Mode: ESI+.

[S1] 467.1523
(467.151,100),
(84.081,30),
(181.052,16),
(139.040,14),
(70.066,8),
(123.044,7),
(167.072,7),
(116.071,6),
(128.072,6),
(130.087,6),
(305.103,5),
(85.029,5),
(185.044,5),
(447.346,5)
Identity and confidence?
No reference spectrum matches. Formula: undetermined. Low-mass fragments fit 130.087 C6H12NO2+, 123.044 C7H7O2+, 116.071 C5H10NO2+, 85.029 C4H5O2+, 84.081 C5H10N+, 70.066 C4H8N+. Observed at 1.1 min.

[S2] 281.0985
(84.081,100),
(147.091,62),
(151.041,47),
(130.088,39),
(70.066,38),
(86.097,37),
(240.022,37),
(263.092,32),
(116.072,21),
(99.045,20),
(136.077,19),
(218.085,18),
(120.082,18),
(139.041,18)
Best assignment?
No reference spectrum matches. Formula: undetermined. Low-mass fragments fit 116.072 C5H10NO2+, 99.045 C5H7O2+, 70.066 C4H8N+. Observed at 1.1 min.

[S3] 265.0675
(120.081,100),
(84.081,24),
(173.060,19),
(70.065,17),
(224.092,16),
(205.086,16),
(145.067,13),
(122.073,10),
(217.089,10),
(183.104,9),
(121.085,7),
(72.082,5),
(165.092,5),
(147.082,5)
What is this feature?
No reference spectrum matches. Formula: undetermined. Observed at 1.1 min.

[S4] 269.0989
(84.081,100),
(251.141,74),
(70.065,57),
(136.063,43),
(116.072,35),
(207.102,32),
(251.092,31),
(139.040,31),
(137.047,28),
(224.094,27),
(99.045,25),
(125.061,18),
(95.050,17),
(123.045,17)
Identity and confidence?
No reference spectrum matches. Formula: undetermined. Low-mass fragments fit 99.045 C5H7O2+, 95.050 C6H7O+, 84.081 C5H10N+. Observed at 1.1 min.

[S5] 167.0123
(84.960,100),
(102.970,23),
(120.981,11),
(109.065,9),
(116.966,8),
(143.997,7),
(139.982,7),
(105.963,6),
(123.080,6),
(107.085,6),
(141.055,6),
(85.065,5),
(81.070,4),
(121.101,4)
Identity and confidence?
Reads as inorganic or metal-containing ion. This scan alone may not settle the call. Confidence 0.78. Observed at 1.1 min.

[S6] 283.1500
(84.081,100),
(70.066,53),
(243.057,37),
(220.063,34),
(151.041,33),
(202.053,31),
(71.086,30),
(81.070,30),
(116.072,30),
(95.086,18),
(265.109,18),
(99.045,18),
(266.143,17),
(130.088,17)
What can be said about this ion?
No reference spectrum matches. Formula: undetermined. Low-mass fragments fit 99.045 C5H7O2+, 95.086 C7H11+, 84.081 C5H10N+, 81.070 C6H9+, 71.086 C5H11+, 70.066 C4H8N+. Observed at 1.2 min.

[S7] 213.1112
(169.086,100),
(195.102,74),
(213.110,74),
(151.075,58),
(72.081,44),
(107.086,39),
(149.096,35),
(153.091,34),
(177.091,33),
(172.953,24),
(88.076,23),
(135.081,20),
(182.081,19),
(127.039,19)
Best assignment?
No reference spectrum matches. Formula: undetermined. Precursor loses H2O to 195.102, 2 H2O to 177.091, C2H4O2 to 153.091, CH2O2 + H2O to 149.096. Low-mass fragments fit 107.086 C8H11+, 88.076 C4H10NO+, 72.081 C4H10N+. Observed at 1.2 min.

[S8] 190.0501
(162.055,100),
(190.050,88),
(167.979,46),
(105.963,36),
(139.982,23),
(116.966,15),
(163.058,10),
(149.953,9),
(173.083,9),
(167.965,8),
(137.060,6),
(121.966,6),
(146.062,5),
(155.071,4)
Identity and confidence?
Composition C10H8NO3+; not identified further. This scan alone may not settle the call. Observed at 1.2 min.

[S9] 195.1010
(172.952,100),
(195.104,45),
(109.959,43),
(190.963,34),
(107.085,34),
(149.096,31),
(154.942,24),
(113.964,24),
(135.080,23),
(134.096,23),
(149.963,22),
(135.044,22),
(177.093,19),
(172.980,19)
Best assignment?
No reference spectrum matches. Formula: undetermined. Precursor loses CH2O2 to 149.096, C2H4O2 to 135.080. Low-mass fragments fit 134.096 C9H12N+, 107.085 C8H11+. Observed at 1.2 min.

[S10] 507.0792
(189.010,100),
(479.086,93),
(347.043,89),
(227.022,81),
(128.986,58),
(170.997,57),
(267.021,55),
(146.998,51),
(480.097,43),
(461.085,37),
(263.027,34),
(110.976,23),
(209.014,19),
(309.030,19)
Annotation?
Reads as metal adduct ion. Confidence 0.75. Observed at 1.2 min.

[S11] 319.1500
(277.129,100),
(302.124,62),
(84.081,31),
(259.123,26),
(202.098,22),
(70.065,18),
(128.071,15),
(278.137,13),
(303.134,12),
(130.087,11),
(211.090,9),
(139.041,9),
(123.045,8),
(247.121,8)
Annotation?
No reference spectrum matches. Tentative formulas, best first: C13H23N2O7+ (score 0.75, explains 59%). Under C13H23N2O7+: fragment formulas: 302.124 C13H20NO7+, 277.129 C12H21O7+, 128.071 C6H10NO2+, 123.045 C7H7O2+, 84.081 C5H10N+, 70.065 C4H8N+. Precursor loses NH3 to 302.124. Observed at 1.2 min.

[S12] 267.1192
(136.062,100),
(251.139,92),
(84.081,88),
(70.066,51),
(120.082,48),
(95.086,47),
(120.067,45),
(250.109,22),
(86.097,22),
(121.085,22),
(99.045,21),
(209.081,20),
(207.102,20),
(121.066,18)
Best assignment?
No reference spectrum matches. Formula: undetermined. Low-mass fragments fit 120.082 C8H10N+, 99.045 C5H7O2+, 95.086 C7H11+, 70.066 C4H8N+. Observed at 1.2 min.

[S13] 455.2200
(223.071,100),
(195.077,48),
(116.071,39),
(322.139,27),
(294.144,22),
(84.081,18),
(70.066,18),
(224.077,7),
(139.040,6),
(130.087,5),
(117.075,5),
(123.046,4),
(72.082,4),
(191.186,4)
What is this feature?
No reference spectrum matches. Formula: undetermined. Low-mass fragments fit 116.071 C5H10NO2+, 84.081 C5H10N+, 70.066 C4H8N+. Observed at 1.2 min.

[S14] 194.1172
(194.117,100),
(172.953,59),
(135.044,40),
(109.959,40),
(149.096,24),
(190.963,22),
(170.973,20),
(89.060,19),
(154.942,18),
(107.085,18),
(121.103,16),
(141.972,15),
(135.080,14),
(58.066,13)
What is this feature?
Ion C11H16NO2+, likely [M+H]+ of C11H15NO2; structure open. Observed at 1.2 min.

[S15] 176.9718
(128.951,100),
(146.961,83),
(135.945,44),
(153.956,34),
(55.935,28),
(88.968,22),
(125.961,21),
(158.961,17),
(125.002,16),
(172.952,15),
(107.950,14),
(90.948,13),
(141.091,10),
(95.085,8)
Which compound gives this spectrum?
Reads as inorganic or metal-containing ion. Confidence 0.80. Observed at 1.2 min.

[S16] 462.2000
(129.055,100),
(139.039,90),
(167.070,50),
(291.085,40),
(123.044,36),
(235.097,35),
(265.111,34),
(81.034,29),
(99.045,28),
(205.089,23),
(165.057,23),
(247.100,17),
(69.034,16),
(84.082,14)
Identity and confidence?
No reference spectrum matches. Formula: undetermined. Low-mass fragments fit 99.045 C5H7O2+, 84.082 C5H10N+, 81.034 C5H5O+, 69.034 C4H5O+. Observed at 1.3 min.

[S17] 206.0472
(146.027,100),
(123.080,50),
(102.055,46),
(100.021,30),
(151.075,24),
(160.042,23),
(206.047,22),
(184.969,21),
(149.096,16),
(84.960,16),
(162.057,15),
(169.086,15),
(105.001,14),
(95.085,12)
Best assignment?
Ion C7H12NO4S+, likely [M+H]+ of C7H11NO4S; structure open. Confidence 0.79. Observed at 1.3 min.
Assigned peaks: 206.047 C7H12NO4S+ precursor; 160.042 C6H10NO2S+ (loss of CH2O2); 146.027 C5H8NO2S+ (loss of C2H4O2); 105.001 C3H5O2S+; 102.055 C4H8NO2+; 100.021 C4H6NS+; 95.085 C7H11+

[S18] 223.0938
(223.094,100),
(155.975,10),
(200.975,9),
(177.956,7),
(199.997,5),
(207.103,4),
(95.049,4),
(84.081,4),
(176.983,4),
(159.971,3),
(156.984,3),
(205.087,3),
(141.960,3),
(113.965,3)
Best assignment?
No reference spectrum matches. Formula: undetermined. Low-mass fragments fit 84.081 C5H10N+. Observed at 1.3 min.

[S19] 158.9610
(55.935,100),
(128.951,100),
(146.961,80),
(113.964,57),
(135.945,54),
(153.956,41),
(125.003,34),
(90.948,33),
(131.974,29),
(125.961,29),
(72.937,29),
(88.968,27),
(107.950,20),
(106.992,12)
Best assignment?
Reads as inorganic or metal-containing ion. Confidence 0.80. Observed at 1.3 min.

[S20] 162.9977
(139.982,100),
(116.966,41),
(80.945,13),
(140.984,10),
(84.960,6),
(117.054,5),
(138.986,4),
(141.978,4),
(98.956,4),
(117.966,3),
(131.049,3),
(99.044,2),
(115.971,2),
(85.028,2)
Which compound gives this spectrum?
Reads as inorganic or metal-containing ion. Confidence 0.80. Observed at 1.3 min.

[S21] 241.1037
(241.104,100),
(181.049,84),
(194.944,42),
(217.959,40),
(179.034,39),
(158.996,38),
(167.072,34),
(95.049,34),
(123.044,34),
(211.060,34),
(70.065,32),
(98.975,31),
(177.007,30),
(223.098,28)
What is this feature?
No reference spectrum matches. Formula: undetermined. Observed at 1.3 min.

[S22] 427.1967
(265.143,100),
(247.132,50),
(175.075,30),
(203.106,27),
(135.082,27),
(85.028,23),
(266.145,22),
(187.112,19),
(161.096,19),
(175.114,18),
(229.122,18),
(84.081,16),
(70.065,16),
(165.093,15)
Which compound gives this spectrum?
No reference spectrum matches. Formula: undetermined. Precursor loses C6H10O5 to 265.143, C6H12O6 to 247.132. Low-mass fragments fit 85.028 C4H5O2+, 84.081 C5H10N+, 70.065 C4H8N+. Observed at 1.4 min.

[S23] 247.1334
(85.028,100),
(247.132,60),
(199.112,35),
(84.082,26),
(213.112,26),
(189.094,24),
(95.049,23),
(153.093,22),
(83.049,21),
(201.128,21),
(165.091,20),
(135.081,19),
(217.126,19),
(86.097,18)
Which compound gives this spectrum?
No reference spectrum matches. Formula: undetermined. Precursor loses CH2O2 to 201.128. Low-mass fragments fit 86.097 C5H12N+, 85.028 C4H5O2+, 84.082 C5H10N+. Observed at 1.4 min.

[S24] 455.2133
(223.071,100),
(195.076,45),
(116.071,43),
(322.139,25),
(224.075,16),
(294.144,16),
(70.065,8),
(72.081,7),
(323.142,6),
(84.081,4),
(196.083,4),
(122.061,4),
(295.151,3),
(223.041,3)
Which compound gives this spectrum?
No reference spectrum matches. Formula: undetermined. Low-mass fragments fit 116.071 C5H10NO2+, 72.081 C4H10N+, 70.065 C4H8N+. Observed at 1.4 min.

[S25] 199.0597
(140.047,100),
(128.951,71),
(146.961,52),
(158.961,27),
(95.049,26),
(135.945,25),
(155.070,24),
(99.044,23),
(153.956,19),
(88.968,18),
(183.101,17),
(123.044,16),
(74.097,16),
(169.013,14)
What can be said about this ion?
Ion C9H11O5+, likely [M+H]+ of C9H10O5; structure open. Some main peaks are unassigned, so the spectrum may be mixed. Observed at 1.4 min.

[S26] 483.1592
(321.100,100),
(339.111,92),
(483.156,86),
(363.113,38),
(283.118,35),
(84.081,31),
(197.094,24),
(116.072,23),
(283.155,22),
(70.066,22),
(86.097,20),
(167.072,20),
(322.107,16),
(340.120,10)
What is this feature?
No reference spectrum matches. Formula: undetermined. Low-mass fragments fit 86.097 C5H12N+, 84.081 C5H10N+, 70.066 C4H8N+. Observed at 1.4 min.

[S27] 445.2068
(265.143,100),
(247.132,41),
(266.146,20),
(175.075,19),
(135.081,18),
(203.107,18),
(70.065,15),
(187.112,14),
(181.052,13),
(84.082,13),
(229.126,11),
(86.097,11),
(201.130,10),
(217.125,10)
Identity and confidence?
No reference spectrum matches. Formula: undetermined. Precursor loses C6H12O6 to 265.143. Low-mass fragments fit 86.097 C5H12N+, 84.082 C5H10N+, 70.065 C4H8N+. Observed at 1.4 min.

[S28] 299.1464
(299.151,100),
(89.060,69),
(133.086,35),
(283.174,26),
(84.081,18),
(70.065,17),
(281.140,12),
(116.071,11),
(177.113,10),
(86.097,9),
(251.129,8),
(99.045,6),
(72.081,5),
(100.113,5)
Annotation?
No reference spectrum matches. Formula: undetermined. Low-mass fragments fit 116.071 C5H10NO2+, 99.045 C5H7O2+, 89.060 C4H9O2+, 86.097 C5H12N+, 84.081 C5H10N+, 72.081 C4H10N+, 70.065 C4H8N+. Observed at 1.4 min.

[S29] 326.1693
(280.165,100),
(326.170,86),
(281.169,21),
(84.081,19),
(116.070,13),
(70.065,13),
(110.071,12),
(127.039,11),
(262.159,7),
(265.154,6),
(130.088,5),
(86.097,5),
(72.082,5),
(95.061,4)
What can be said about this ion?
Ion C15H24N3O5+, likely [M+H]+ of C15H23N3O5; structure open. Confidence 0.70. Observed at 1.4 min.
Chance of each structure for C15H23N3O5 [M+H]+: O=C(O)CCCCCCCC(=O)NC(Cc1cnc[nH]1)C(=O)O (in silico): 0.13; something else: 0.87
Assigned peaks: 326.170 C15H24N3O5+ precursor; 280.165 C14H22N3O3+ (loss of CH2O2); 265.154 C14H21N2O3+ (loss of CH3NO2); 127.039 C6H7O3+; 116.070 C5H10NO2+; 110.071 C5H8N3+; 95.061 C5H7N2+; 86.097 C5H12N+; 84.081 C5H10N+; 72.082 C4H10N+; 70.065 C4H8N+

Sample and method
Sample origin: Homo sapiens
Instrument: Q Exactive
Preparation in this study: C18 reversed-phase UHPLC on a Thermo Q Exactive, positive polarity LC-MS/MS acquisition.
This injection: material: feces; method: C18 RP-UHPLC, positive mode, Q Exactive
Study: ONR HumanStudy
MassIVE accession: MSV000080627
